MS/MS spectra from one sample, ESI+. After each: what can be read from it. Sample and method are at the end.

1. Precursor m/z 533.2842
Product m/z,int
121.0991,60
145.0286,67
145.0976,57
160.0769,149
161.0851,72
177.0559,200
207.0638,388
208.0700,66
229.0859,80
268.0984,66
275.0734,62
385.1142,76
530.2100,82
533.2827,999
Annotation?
Tentative formulas, best first: C26H42N2NaO8+ 0.09. RT 159 s.

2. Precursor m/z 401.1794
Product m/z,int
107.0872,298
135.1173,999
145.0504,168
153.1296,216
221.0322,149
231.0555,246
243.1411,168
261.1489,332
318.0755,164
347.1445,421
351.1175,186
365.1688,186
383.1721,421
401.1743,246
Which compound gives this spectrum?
Ion formula probably C19H29O9+. A better scan would help confirm this. Much of the strong signal is not assigned to this ion. RT 163 s.

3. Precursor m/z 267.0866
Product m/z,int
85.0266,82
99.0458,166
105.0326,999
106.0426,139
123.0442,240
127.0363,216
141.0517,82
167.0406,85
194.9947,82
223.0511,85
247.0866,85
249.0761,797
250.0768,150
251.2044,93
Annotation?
Ion C13H15O6+, likely [M+H]+ of C13H14O6; structure open. RT 183 s.
Peaks:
249.0761 C13H13O5+ (loss of H2O)
123.0442 C7H7O2+
105.0326 C7H5O+
Candidates, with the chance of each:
vacciniin, O=C(OCC1OC(O)C(O)C(O)C1O)c1ccccc1 as [M+H-H2O]+, p=0.09
2,4,5-trihydroxy-6-(hydroxymethyl)oxan-3-yl benzoate, O=C(OC1C(O)OC(CO)C(O)C1O)c1ccccc1 as [M+H-H2O]+, p=0.05
O=C(OC1C2COC(O2)C(O)C1O)c1ccccc1 as [M+H]+, p=0.04
none of these, p=0.82

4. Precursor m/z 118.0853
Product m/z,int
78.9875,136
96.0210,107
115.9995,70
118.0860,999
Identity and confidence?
Ion formula probably C5H12NO2+. A better scan would help confirm this. RT 192 s.

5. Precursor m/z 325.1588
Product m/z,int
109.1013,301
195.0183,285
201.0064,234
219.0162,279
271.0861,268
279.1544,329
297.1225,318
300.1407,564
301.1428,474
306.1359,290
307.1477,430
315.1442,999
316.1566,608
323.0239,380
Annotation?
Neutral losses: H2O to 307.1477, CH2O2 to 279.1544. By mass alone: 109.1013 C8H13+. RT 207 s.

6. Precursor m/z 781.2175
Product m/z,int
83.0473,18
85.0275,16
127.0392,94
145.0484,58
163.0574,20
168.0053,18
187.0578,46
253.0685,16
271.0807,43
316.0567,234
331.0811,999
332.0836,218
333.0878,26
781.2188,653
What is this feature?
Ion formula probably C35H41O20+. RT 224 s.
Peaks:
781.2188 precursor
331.0811 C17H15O7+
271.0807 C12H15O7+
145.0484 C6H9O4+
127.0392 C6H7O3+

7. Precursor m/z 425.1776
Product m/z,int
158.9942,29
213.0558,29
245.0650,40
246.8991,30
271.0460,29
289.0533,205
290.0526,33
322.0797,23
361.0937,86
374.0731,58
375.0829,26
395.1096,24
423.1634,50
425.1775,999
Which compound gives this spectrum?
Ion formula probably C19H30NaO9+. RT 231 s.

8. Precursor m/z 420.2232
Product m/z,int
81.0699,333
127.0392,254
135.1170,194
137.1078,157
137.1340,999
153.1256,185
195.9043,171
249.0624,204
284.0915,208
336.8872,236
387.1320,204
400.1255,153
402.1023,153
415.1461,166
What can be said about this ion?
By mass alone: 137.1078 C8H13N2+, 135.1170 C10H15+, 81.0699 C6H9+. RT 231 s.

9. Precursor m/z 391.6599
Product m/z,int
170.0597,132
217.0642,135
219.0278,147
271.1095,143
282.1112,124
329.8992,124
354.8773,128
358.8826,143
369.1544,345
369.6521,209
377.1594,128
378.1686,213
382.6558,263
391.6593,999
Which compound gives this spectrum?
No annotation. RT 235 s.

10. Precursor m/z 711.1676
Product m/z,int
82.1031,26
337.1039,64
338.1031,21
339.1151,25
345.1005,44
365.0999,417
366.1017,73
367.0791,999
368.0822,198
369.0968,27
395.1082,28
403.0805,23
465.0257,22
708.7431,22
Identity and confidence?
Ion formula probably C36H32NaO14+. RT 294 s.

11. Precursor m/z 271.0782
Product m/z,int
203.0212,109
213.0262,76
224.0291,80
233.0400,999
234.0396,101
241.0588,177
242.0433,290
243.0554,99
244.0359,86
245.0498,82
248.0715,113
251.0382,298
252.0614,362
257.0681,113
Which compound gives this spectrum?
No confident match or formula. RT 314 s.

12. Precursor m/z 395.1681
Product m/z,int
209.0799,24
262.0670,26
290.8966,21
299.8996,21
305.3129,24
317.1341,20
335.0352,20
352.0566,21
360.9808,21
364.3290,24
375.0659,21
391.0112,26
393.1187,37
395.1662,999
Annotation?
Composition C18H28NaO8+; not identified further. Another ion of the same compound would help confirm this. RT 315 s.

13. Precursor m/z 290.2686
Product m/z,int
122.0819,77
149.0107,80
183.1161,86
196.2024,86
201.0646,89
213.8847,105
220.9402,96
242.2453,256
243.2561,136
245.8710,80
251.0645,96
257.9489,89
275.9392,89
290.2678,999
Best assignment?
Ion formula probably C16H36NO3+. RT 324 s.

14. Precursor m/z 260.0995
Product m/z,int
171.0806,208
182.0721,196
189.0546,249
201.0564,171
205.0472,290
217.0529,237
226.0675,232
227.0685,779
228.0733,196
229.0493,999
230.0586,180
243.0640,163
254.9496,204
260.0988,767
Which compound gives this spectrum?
Ion formula probably C15H15O4+. The selected precursor is its M+1 isotope peak. RT 372 s.

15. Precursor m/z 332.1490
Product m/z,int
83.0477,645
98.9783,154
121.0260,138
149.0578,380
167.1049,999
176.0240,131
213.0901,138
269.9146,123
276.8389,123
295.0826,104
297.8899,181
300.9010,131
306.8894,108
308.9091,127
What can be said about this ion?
Ion formula probably C18H22NO5+. RT 379 s.
Peaks:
213.0901 C14H13O2+
167.1049 C10H15O2+
83.0477 C5H7O+

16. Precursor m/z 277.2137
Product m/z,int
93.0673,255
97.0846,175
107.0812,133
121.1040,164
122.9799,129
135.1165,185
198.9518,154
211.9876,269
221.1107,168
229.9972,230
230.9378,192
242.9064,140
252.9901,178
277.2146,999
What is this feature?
Composition C18H29O2+; not identified further. A better scan would help confirm this. Much of the strong signal is not assigned to this ion. RT 407 s.

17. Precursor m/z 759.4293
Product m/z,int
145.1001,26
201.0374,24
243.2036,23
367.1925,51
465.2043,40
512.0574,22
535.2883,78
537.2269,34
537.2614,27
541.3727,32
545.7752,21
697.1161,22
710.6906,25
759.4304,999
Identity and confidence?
Ion formula probably C40H64NaO12+. RT 464 s.

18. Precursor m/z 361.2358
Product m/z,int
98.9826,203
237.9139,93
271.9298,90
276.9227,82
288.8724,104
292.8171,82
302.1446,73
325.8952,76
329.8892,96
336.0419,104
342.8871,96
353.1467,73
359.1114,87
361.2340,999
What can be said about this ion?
Ion formula probably C20H34NaO4+. Another ion of the same compound would help confirm this. RT 468 s.

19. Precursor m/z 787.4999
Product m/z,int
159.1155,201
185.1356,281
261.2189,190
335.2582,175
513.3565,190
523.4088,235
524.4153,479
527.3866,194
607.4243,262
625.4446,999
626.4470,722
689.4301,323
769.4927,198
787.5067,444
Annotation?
Neutral losses: H2O to 769.4927, C6H10O5 to 625.4446. RT 486 s.

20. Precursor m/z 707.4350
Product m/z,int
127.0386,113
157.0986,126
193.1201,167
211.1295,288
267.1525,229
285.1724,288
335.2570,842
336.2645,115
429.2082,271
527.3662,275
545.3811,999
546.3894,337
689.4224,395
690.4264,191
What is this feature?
Neutral losses: H2O to 689.4224, C6H10O5 to 545.3811. Tentative formulas, best first: C34H63N2O13+ 0.30. RT 487 s.

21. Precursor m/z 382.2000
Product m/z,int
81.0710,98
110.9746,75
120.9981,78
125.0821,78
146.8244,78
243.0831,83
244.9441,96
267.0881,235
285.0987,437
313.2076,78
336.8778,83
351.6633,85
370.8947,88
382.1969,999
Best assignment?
By mass alone: 81.0710 C6H9+. RT 489 s.

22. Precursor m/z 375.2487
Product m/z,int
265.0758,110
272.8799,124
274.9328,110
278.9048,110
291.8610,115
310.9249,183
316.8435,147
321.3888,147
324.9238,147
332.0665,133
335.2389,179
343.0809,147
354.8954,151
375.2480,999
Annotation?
Ion formula probably C21H36NaO4+. Another ion of the same compound would help confirm this. Much of the strong signal is not assigned to this ion. RT 496 s.

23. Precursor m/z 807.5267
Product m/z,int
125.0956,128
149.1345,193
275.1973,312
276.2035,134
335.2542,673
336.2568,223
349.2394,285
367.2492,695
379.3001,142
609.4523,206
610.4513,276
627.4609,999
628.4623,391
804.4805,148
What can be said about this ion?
Neutral losses: C6H12O6 to 627.4609. RT 499 s.

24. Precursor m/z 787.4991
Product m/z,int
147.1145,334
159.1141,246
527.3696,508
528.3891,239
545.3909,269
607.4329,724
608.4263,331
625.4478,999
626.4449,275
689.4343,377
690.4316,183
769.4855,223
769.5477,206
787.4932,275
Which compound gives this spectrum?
Neutral losses: H2O to 769.4855, C6H10O5 to 625.4478, C6H12O6 to 607.4329. RT 531 s.

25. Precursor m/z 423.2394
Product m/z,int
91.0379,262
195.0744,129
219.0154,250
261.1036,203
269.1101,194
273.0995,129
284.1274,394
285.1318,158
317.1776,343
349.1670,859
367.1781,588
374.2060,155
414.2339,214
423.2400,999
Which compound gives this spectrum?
Neutral losses: C4H8 to 367.1781. By mass alone: 91.0379 C3H7O3+. RT 577 s.

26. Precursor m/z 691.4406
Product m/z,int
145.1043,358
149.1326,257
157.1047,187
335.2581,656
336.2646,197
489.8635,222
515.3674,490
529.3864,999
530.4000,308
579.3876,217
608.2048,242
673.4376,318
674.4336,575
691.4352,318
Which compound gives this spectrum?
Neutral losses: C6H10O5 to 529.3864. By mass alone: 149.1326 C11H17+. RT 587 s.

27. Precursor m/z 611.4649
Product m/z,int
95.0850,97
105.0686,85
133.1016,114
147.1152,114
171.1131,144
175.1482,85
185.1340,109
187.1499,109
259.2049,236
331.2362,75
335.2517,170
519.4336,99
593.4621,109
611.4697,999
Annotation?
Ion formula probably C39H63O5+. RT 631 s.

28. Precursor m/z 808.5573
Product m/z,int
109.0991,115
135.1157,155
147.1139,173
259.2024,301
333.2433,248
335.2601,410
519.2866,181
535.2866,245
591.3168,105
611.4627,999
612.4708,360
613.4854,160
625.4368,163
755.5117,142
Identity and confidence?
Ion formula probably C45H78NO11+. RT 631 s.
Peaks:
755.5117 C45H71O9+ (loss of 2 H2O + NH3)
613.4854 C39H65O5+
612.4708 C31H66NO10+
611.4627 C39H63O5+
535.2866 C29H43O9+
333.2433 C21H33O3+
135.1157 C10H15+

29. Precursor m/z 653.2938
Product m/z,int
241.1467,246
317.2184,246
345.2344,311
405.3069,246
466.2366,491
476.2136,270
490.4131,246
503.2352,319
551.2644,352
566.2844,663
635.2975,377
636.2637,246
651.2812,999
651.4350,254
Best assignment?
Ion formula probably C37H41N4O7+. A better scan would help confirm this. RT 651 s.
Peaks:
636.2637 C37H38N3O7+ (loss of NH3)
551.2644 C33H35N4O4+
345.2344 C24H29N2+
317.2184 C14H29N4O4+

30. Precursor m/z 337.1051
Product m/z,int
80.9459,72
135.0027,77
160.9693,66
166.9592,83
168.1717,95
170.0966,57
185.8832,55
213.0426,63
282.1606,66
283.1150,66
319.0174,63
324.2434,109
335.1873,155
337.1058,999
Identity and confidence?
By mass alone: 170.0966 C12H12N+. RT 857 s.

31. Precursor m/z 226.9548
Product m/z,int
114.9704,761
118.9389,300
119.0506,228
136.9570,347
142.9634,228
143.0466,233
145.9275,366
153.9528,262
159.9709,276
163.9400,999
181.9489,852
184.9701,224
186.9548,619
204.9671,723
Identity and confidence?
No annotation. RT 901 s.

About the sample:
Species: Citrus sinensis
Instrument: maXis 4G
Study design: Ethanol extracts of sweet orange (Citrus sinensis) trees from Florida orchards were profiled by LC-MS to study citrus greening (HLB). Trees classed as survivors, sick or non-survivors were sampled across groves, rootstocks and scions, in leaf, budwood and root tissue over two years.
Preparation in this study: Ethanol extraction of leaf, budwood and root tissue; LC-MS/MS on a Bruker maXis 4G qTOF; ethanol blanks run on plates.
Sample: material: Leaf; strain: Hamlin scion; extract: ethanol
Study: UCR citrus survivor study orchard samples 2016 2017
